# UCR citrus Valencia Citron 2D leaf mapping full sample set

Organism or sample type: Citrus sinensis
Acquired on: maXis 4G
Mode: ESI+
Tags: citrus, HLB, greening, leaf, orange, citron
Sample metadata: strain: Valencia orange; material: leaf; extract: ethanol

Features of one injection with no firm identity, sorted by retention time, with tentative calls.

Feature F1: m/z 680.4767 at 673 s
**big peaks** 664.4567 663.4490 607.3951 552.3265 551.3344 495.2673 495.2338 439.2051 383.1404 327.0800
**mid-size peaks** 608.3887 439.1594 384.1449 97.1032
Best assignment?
Tentative composition C42H67NO4P+.
Peak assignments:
663.4490: C42H64O4P+
608.3887: C37H55NO4P+
552.3265: C33H47NO4P+
495.2673: C30H40O4P+
439.2051: C26H32O4P+
383.1404: C22H24O4P+

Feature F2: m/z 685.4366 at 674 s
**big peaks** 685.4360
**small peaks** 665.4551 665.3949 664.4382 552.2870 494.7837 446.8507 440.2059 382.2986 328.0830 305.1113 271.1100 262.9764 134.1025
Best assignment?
Composition C42H63NaO4P+; not identified further. This ion alone may not settle the call.

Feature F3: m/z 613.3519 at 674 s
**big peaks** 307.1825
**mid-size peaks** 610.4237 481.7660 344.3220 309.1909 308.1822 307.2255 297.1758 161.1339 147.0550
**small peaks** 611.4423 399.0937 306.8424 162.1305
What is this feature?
Tentative composition C40H45N4O2+. This scan alone may not settle the call.
